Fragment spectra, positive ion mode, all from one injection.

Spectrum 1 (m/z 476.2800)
62.0605 / 512 [C2H8NO+]; 81.0701 / 259 [C6H9+]; 86.0966 / 282 [C5H12N+]; 93.0701 / 254 [C7H9+]; 95.0857 / 322 [C7H11+]; 104.1072 / 408 [C5H14NO+]; 211.9410 / 324; 335.2585 / 999 [C21H35O3+]; 336.2623 / 253; 437.1939 / 229
Result: Composition C23H43NO7P+; not identified further. This scan alone may not settle the call. Retention 4.9 min.

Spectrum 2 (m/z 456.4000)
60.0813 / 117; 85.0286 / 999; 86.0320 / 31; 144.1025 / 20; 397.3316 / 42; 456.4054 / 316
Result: Low-mass fragments fit 85.0286 C4H5O2+, 60.0813 C3H10N+. Commonly read as 85.0286 (the acylcarnitine marker), though other structures fit. Retention 5.7 min.

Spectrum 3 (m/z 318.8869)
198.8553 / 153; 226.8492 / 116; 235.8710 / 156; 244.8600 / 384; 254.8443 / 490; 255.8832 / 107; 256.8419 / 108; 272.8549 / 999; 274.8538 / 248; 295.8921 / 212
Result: Likely inorganic or metal-containing ion. Retention 8.3 min.

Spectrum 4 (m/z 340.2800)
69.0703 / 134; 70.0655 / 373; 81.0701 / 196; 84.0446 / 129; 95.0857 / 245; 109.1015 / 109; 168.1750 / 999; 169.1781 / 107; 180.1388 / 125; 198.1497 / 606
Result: Low-mass fragments fit 168.1750 C11H22N+, 109.1015 C8H13+, 95.0857 C7H11+, 84.0446 C4H6NO+, 81.0701 C6H9+, 70.0655 C4H8N+, 69.0703 C5H9+. Commonly read as 70.0655 (proline immonium), though other structures fit. Retention 5.8 min.

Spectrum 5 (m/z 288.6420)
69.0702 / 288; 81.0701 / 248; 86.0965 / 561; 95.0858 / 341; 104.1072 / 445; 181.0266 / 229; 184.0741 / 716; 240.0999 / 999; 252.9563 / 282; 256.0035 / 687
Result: Low-mass fragments fit 86.0965 C5H12N+, 81.0701 C6H9+, 69.0702 C5H9+. Retention 5.2 min.

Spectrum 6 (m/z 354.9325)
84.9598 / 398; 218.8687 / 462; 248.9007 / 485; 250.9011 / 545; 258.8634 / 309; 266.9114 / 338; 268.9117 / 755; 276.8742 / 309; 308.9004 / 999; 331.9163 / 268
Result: Likely inorganic or metal-containing ion. Retention 7.7 min.

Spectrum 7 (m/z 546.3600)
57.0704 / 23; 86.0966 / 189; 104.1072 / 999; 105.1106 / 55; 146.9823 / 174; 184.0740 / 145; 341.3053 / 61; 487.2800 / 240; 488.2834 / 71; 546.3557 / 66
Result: Low-mass fragments fit 104.1072 C5H14NO+, 86.0966 C5H12N+. Commonly read as 104.1072 (choline), though other structures fit. Retention 5.4 min.

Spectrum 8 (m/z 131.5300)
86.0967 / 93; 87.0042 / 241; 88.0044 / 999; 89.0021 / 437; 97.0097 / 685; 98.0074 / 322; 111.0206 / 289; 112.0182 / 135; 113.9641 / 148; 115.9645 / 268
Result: No annotation. Retention 7.6 min.

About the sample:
Organism: Mus musculus
Acquired on: Q Exactive
Preparation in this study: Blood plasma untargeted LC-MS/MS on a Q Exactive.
Run details: time: 10 weeks; material: blood plasma
Dataset: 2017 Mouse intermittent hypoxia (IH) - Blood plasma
Keywords: intermittent hypoxia, Blood plasma
Repository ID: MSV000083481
